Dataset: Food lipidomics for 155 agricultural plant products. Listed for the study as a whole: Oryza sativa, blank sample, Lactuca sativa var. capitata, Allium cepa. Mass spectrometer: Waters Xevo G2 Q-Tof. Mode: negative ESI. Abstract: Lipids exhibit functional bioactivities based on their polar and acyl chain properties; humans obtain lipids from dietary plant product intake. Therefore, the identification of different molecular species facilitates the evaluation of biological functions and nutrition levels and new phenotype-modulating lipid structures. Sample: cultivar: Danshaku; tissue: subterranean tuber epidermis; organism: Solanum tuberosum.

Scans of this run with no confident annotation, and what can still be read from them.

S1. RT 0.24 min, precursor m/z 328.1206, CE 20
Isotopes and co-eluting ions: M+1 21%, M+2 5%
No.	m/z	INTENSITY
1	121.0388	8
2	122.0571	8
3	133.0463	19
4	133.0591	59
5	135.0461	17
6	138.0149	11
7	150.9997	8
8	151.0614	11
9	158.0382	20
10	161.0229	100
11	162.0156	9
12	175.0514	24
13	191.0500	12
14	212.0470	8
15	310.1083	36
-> Best ion formula, uncertain: C18H18NO5-. Another ion of the same compound would help confirm this.

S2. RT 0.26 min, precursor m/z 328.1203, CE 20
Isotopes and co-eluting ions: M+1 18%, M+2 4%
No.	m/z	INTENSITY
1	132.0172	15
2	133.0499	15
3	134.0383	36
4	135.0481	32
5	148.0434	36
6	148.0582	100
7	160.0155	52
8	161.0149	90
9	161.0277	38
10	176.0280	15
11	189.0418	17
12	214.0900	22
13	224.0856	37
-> C18H18NO5-; most likely C18H19NO5 as [M-H]-. No structure assigned. Some main peaks are unassigned, so the spectrum may be mixed.

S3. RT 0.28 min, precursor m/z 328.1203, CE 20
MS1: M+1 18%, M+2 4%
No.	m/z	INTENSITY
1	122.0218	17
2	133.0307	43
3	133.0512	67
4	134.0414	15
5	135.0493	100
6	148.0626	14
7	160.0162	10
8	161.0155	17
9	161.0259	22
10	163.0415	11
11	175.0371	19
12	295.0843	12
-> Composition C18H18NO5-; not identified further.
Peak assignments: 133.0307 = C8H5O2- (loss of C10H13NO3); 133.0512 = C5H9O4- (loss of C13H9NO); 148.0626 = C5H10NO4- (loss of C13H8O); 161.0259 = C9H5O3- (loss of C9H13NO2); 163.0415 = C9H7O3- (loss of C9H11NO2)

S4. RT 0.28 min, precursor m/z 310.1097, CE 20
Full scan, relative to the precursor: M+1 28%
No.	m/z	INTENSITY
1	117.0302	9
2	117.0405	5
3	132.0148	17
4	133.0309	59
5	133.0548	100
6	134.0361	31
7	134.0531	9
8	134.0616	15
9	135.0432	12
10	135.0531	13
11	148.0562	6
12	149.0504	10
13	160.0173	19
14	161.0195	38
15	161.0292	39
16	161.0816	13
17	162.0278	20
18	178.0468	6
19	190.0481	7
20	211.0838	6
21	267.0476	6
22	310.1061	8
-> C18H16NO4-; most likely C18H17NO4 as [M-H]-. No structure assigned.
Candidates for C18H17NO4 [M-H]-, with the chance of each: COC(=Cc1ccc(O)cc1)C(=O)NC=Cc1ccc(O)cc1, p=0.12; Feruloyl dehydrotyramine, COc1cc(C=CC(=O)NC=Cc2ccc(O)cc2)ccc1O (in silico), p=0.05; something else, p=0.83
Peak assignments: 133.0309 = C8H5O2- (loss of C10H11NO2); 134.0616 = C8H8NO- (loss of C10H8O3); 310.1061 = C18H16NO4- (precursor)

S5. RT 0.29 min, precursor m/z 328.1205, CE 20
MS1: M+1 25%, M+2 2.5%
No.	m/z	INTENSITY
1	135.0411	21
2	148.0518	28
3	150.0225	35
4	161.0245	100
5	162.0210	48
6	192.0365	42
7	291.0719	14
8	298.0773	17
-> Best ion formula, uncertain: C18H18NO5-. Another ion of the same compound would help confirm this.
Peak assignments: 161.0245 = C9H5O3- (loss of C9H13NO2)

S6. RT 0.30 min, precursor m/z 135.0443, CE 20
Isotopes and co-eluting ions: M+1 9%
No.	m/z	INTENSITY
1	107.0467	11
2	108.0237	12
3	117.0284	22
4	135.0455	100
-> Best ion formula, uncertain: C8H7O2-. May be an in-source fragment.

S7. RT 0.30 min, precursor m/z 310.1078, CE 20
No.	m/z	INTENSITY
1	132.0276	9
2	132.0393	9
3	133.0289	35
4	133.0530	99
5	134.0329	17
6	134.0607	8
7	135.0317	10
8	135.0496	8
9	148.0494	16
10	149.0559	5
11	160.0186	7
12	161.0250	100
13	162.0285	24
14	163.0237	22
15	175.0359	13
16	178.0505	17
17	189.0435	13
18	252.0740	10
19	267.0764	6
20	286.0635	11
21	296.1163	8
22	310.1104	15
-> C18H16NO4-; most likely C18H17NO4 as [M-H]-. No structure assigned. This scan alone may not settle the call.
Candidates for C18H17NO4 [M-H]-, with the chance of each: COC(=Cc1ccc(O)cc1)C(=O)NC=Cc1ccc(O)cc1, p=0.08; Feruloyl dehydrotyramine, COc1cc(C=CC(=O)NC=Cc2ccc(O)cc2)ccc1O (in silico), p=0.03; something else, p=0.89
Peak assignments: 133.0289 = C8H5O2- (loss of C10H11NO2); 134.0607 = C8H8NO- (loss of C10H8O3); 161.0250 = C9H5O3- (loss of C9H11NO); 178.0505 = C9H8NO3- (loss of C9H8O); 310.1104 = C18H16NO4- (precursor)

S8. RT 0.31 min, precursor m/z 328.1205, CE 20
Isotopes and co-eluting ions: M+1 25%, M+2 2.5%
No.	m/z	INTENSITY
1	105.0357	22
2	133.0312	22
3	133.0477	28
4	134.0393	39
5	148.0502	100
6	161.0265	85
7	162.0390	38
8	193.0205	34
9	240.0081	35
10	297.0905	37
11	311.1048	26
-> Best ion formula, uncertain: C18H18NO5-. Some main peaks are unassigned, so the spectrum may be mixed.

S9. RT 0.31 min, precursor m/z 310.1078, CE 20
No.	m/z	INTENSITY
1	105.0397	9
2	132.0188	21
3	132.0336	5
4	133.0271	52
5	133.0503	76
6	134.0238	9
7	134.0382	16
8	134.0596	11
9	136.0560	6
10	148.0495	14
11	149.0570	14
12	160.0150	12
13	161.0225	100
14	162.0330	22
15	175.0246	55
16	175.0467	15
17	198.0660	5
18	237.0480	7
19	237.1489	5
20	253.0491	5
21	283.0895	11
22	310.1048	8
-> C18H16NO4-; most likely C18H17NO4 as [M-H]-. No structure assigned. Some main peaks are unassigned, so the spectrum may be mixed.

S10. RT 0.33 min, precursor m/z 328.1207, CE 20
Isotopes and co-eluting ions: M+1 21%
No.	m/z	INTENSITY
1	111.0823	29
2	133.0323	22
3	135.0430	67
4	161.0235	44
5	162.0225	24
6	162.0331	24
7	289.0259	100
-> Best ion formula, uncertain: C18H18NO5-. Another ion of the same compound would help confirm this. Some main peaks are unassigned, so the spectrum may be mixed.

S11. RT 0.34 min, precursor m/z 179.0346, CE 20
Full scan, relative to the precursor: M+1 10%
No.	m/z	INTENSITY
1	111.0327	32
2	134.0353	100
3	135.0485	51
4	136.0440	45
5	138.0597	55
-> C9H7O4-; most likely C9H8O4 as [M-H]-. No structure assigned. Some main peaks are unassigned, so the spectrum may be mixed.

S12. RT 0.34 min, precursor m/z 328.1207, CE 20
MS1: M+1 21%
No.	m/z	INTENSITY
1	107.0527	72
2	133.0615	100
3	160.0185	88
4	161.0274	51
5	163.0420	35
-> Best ion formula, uncertain: C18H18NO5-. Another ion of the same compound would help confirm this.

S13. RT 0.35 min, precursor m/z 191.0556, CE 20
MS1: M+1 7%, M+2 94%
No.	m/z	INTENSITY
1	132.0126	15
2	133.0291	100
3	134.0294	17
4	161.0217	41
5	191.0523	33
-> Composition C7H11O6-; not identified further. This scan alone may not settle the call. Some main peaks are unassigned, so the spectrum may be mixed.

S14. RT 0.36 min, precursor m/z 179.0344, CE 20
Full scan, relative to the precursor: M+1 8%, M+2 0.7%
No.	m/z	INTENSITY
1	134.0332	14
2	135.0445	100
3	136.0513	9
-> [M-H]- of C9H8O4, probably Caffeic acid, O=C(O)C=Cc1ccc(O)c(O)c1. Class: Cinnamic acids and derivatives.
Candidates for C9H8O4 [M-H]-, with the chance of each: Caffeic acid, O=C(O)C=Cc1ccc(O)c(O)c1, p=0.86; something else, p=0.14
Peak assignments: 135.0445 = C8H7O2- (loss of CO2)

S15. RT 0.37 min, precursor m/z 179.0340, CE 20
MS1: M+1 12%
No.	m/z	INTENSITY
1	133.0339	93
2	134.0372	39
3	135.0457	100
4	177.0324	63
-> C9H7O4-; most likely C9H8O4 as [M-H]-. No structure assigned. Some main peaks are unassigned, so the spectrum may be mixed.

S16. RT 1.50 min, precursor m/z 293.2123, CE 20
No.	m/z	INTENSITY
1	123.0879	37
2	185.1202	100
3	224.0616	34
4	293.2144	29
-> Best ion formula, uncertain: C18H29O3-. Some main peaks are unassigned, so the spectrum may be mixed.

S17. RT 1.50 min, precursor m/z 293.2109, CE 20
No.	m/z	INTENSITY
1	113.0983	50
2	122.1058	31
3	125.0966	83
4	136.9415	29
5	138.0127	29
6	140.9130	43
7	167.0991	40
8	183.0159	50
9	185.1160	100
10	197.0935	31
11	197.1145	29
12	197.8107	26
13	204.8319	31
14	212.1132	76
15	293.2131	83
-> Best ion formula, uncertain: C18H29O3-. The call may need more than this one scan. Some main peaks are unassigned, so the spectrum may be mixed.

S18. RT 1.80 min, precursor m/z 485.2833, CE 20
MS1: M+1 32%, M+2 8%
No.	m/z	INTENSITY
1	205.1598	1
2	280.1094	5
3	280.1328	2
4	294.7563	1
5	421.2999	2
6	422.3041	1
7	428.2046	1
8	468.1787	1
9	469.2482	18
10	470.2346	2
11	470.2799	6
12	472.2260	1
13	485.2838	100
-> Tentatively CC(C)(C)c1cc2c(c(C(C)(C)C)c1)OP(=O)(O)Oc1c(cc(C(C)(C)C)cc1C(C)(C)C)C2 (C29H43O4P, [M-H]-). This scan alone may not settle the call.
Candidates for C29H43O4P [M-H]-, with the chance of each: CC(C)(C)c1cc2c(c(C(C)(C)C)c1)OP(=O)(O)Oc1c(cc(C(C)(C)C)cc1C(C)(C)C)C2, p=0.58; something else, p=0.42
Peak assignments: 205.1598 = C14H21O-; 469.2482 = C28H38O4P- (loss of CH4); 485.2838 = C29H42O4P- (precursor)

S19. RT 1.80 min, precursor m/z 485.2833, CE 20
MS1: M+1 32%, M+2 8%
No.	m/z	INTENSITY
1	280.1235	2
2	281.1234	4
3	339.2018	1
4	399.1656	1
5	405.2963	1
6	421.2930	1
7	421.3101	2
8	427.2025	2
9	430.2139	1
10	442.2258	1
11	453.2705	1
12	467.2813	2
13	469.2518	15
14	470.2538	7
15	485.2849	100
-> Tentatively CC(C)(C)c1cc2c(c(C(C)(C)C)c1)OP(=O)(O)Oc1c(cc(C(C)(C)C)cc1C(C)(C)C)C2 (C29H43O4P, [M-H]-). This scan alone may not settle the call.
Candidates for C29H43O4P [M-H]-, with the chance of each: CC(C)(C)c1cc2c(c(C(C)(C)C)c1)OP(=O)(O)Oc1c(cc(C(C)(C)C)cc1C(C)(C)C)C2, p=0.58; something else, p=0.42
Peak assignments: 427.2025 = C25H32O4P- (loss of C4H10); 469.2518 = C28H38O4P- (loss of CH4); 485.2849 = C29H42O4P- (precursor)

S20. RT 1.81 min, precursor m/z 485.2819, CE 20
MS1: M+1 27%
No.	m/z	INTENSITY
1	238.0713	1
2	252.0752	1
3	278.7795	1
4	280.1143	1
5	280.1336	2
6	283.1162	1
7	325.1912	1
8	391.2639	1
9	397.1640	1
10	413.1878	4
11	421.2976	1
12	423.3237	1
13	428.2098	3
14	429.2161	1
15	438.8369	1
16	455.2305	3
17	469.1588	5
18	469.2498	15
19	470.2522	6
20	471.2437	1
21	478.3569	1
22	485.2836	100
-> Tentatively CC(C)(C)c1cc2c(c(C(C)(C)C)c1)OP(=O)(O)Oc1c(cc(C(C)(C)C)cc1C(C)(C)C)C2 (C29H43O4P, [M-H]-). This scan alone may not settle the call.
Candidates for C29H43O4P [M-H]-, with the chance of each: CC(C)(C)c1cc2c(c(C(C)(C)C)c1)OP(=O)(O)Oc1c(cc(C(C)(C)C)cc1C(C)(C)C)C2, p=0.58; something else, p=0.42
Peak assignments: 325.1912 = C18H30O3P- (loss of C11H12O); 413.1878 = C24H30O4P- (loss of C5H12); 469.2498 = C28H38O4P- (loss of CH4); 485.2836 = C29H42O4P- (precursor)

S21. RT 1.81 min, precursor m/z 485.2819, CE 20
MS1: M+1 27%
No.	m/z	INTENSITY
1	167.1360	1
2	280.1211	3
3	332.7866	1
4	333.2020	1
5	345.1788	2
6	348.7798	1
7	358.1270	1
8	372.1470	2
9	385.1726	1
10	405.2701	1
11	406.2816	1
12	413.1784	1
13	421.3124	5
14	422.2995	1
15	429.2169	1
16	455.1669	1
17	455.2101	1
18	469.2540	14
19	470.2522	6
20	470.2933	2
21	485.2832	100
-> Tentatively CC(C)(C)c1cc2c(c(C(C)(C)C)c1)OP(=O)(O)Oc1c(cc(C(C)(C)C)cc1C(C)(C)C)C2 (C29H43O4P, [M-H]-). This scan alone may not settle the call.
Candidates for C29H43O4P [M-H]-, with the chance of each: CC(C)(C)c1cc2c(c(C(C)(C)C)c1)OP(=O)(O)Oc1c(cc(C(C)(C)C)cc1C(C)(C)C)C2, p=0.58; something else, p=0.42
Peak assignments: 429.2169 = C25H34O4P- (loss of C4H8); 469.2540 = C28H38O4P- (loss of CH4); 485.2832 = C29H42O4P- (precursor)

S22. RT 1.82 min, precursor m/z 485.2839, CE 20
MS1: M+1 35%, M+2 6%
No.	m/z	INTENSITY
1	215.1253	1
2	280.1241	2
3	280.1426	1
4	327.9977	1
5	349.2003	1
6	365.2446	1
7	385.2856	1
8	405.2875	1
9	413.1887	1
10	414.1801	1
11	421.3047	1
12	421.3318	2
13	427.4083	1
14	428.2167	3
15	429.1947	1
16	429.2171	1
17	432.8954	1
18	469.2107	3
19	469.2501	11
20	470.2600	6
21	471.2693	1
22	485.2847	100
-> Tentatively CC(C)(C)c1cc2c(c(C(C)(C)C)c1)OP(=O)(O)Oc1c(cc(C(C)(C)C)cc1C(C)(C)C)C2 (C29H43O4P, [M-H]-). This scan alone may not settle the call.
Candidates for C29H43O4P [M-H]-, with the chance of each: CC(C)(C)c1cc2c(c(C(C)(C)C)c1)OP(=O)(O)Oc1c(cc(C(C)(C)C)cc1C(C)(C)C)C2, p=0.58; something else, p=0.42
Peak assignments: 413.1887 = C24H30O4P- (loss of C5H12); 469.2501 = C28H38O4P- (loss of CH4); 471.2693 = C28H40O4P- (loss of CH2); 485.2847 = C29H42O4P- (precursor)
